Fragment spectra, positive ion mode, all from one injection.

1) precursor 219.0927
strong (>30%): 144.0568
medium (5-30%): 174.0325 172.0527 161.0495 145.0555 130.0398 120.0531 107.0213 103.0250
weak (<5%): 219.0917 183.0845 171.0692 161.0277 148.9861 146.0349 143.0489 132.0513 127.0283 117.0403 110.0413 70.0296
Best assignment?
Likely inorganic or metal-containing ion. This scan alone may not settle the call. (p = 0.73). It comes off at 1.7 min.

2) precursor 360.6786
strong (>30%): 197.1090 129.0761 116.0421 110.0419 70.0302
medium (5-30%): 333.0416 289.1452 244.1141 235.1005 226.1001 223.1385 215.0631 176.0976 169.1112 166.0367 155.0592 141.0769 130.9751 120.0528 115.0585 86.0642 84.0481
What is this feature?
Small ions: 141.0769 C5H9N4O+. It comes off at 1.8 min.

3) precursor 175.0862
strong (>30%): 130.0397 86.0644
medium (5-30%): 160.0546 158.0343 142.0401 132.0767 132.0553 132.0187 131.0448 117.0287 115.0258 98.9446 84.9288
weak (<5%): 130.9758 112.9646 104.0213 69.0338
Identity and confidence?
Small ions: 132.0553 C7H6N3+, 130.0397 C7H4N3+. It comes off at 1.9 min.

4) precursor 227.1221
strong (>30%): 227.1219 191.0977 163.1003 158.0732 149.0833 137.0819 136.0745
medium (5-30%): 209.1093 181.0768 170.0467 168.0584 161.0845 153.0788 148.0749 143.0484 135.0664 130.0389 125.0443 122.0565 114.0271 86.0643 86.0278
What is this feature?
Unknown. It comes off at 1.9 min.

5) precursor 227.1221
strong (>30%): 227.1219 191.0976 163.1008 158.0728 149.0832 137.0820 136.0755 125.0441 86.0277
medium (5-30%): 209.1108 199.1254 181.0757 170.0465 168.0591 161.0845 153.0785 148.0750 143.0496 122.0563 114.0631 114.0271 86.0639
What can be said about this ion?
Small ions: 136.0755 C8H10NO+. It comes off at 2.0 min.

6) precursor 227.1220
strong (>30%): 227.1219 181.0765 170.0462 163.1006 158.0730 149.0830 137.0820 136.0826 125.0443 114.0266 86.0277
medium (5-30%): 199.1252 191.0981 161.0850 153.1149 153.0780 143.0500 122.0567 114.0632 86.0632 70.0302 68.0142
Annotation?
No annotation. It comes off at 2.0 min.

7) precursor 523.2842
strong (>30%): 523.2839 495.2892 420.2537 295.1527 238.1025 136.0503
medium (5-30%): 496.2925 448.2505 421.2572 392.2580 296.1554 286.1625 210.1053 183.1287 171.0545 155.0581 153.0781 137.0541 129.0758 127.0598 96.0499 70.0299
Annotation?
Neutral losses: CO to 495.2892, C2H5NO2 to 448.2505. It comes off at 2.0 min.

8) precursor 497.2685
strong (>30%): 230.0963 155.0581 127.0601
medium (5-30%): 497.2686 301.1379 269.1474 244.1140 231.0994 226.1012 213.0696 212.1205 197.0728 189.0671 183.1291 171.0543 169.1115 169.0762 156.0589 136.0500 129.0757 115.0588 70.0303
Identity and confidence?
Small ions: 136.0500 C6H6N3O+. It comes off at 2.0 min.

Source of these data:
Organism: Staphylococcus sp.
MS platform: impact HD
Material: culture extract of skin isolate
Medium: TSB
Setting: human skin isolate
Extract: SPE HLB, 100% MeOH elution
Study: Human Skin Microbiome Isolates
Tags: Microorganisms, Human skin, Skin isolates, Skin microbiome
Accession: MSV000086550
